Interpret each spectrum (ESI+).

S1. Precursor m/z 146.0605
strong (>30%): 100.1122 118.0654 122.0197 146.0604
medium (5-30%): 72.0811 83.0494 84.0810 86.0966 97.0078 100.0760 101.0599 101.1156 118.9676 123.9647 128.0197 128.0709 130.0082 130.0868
Ion formula C9H8NO+; adduct and structure open. This scan alone may not settle the call. Some main peaks are unassigned, so the spectrum may be mixed. tR 1.0 min.

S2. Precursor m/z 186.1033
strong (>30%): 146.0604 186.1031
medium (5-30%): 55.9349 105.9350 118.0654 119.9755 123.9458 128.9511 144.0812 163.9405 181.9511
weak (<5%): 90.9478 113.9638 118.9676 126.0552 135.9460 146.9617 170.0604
By mass alone: 144.0812 C10H10N+, 118.0654 C8H8N+. Formula: undetermined. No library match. tR 1.0 min.

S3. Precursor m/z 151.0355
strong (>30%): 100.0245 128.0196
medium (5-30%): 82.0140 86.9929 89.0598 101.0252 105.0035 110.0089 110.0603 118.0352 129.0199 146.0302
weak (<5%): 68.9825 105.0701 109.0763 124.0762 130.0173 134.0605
Reads as magnesium adduct ion (MgC5H7N2O2+). tR 1.0 min.

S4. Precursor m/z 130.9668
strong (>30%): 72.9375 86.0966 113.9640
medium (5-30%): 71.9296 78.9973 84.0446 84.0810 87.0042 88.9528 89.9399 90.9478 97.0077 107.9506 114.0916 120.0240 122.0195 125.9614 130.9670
Reads as iron adduct ion (FeC2H5NO2+). tR 1.0 min.

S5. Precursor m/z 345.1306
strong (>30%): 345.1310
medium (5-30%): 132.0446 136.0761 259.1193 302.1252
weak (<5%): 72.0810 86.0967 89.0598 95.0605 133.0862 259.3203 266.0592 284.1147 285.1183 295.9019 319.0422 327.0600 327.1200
Neutral losses: H2O to 327.1200, HNCO to 302.1252. By mass alone: 136.0761 C8H10NO+, 133.0862 C6H13O3+, 95.0605 C5H7N2+, 89.0598 C4H9O2+, 86.0967 C5H12N+, 72.0810 C4H10N+. Often a marker: 136.0761 (tyrosine immonium), 133.0862 (polyethylene glycol unit); isomers are possible. Candidate ion formulas, none certain: C15H25N2O3S2+ 0.31; C15H17N6O4+ 0.16. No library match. tR 1.0 min.

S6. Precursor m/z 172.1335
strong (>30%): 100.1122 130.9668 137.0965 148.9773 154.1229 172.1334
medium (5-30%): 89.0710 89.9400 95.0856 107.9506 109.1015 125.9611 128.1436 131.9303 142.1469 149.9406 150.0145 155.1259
[M+H]+ of C9H17NO2; probably gabapentin, NCC1(CC(=O)O)CCCCC1 or a near isomer. tR 1.1 min.
Candidates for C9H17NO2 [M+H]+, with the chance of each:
gabapentin, NCC1(CC(=O)O)CCCCC1 (40%)
not listed (60%)
Annotated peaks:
m/z 172.1334 C9H18NO2+ precursor
m/z 154.1229 C9H16NO+
m/z 137.0965 C9H13O+
m/z 128.1436 C8H18N+
m/z 109.1015 C8H13+
m/z 100.1122 C6H14N+
m/z 95.0856 C7H11+

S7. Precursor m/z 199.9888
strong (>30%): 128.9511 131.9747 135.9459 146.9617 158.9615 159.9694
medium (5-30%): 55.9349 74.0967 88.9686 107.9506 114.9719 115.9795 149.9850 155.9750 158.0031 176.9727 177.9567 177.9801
Likely inorganic or metal-containing ion. tR 1.1 min.

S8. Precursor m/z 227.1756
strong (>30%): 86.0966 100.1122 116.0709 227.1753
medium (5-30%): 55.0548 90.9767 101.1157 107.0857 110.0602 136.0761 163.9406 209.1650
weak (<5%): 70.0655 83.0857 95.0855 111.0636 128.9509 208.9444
Ion formula C12H23N2O2+; adduct and structure open. This scan alone may not settle the call. tR 1.1 min.
Annotated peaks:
m/z 227.1753 C12H23N2O2+ precursor
m/z 209.1650 C12H21N2O+
m/z 116.0709 C5H10NO2+
m/z 110.0602 C6H8NO+
m/z 107.0857 C8H11+
m/z 100.1122 C6H14N+
m/z 95.0855 C7H11+
m/z 86.0966 C5H12N+
m/z 83.0857 C6H11+
m/z 70.0655 C4H8N+
m/z 55.0548 C4H7+

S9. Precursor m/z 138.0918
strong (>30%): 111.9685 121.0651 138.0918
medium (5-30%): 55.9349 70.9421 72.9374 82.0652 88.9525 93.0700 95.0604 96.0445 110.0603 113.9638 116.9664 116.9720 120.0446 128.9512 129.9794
Ion formula C8H12NO+; adduct and structure open. This scan alone may not settle the call. tR 1.1 min.

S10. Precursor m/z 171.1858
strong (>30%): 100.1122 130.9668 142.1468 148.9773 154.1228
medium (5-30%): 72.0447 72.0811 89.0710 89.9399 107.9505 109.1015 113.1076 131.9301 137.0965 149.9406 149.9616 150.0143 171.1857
Likely formula C10H22N2 ([M+H]+, ion C10H23N2+). Some main peaks are unassigned, so the spectrum may be mixed. tR 1.2 min.

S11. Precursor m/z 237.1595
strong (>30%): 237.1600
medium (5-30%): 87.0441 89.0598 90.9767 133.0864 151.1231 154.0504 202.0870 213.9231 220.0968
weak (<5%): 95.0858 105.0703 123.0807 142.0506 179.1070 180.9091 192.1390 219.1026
Tentative composition C13H21N2O2+. This scan alone may not settle the call. tR 1.2 min.

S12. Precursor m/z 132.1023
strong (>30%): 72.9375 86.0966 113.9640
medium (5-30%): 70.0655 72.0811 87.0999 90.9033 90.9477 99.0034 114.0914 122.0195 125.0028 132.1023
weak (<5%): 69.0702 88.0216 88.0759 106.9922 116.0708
Likely formula C6H13NO2 ([M+H]+, ion C6H14NO2+). tR 1.2 min.

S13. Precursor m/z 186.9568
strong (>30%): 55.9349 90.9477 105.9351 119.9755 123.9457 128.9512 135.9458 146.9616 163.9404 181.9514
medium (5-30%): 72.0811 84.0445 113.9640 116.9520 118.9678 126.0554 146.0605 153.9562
Likely inorganic or metal-containing ion. tR 1.2 min.

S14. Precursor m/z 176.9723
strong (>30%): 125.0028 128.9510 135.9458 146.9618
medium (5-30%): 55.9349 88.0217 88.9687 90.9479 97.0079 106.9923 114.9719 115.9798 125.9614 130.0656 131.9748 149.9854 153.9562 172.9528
Likely inorganic or metal-containing ion. tR 1.2 min.

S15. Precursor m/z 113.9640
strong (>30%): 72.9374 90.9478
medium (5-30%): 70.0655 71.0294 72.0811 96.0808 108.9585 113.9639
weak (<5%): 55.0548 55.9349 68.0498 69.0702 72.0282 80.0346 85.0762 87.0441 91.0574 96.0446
Reads as iron adduct ion (FeC2H4NO+). tR 1.3 min.

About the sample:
Species: Homo sapiens
Mass spectrometer: Q Exactive
Study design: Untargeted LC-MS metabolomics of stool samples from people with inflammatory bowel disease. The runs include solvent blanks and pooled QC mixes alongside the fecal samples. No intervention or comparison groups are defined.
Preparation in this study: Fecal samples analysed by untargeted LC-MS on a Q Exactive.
Material: feces
Clinical group: inflammatory bowel disease
Data set: IBD Stool Samples Metabolomics
Tags: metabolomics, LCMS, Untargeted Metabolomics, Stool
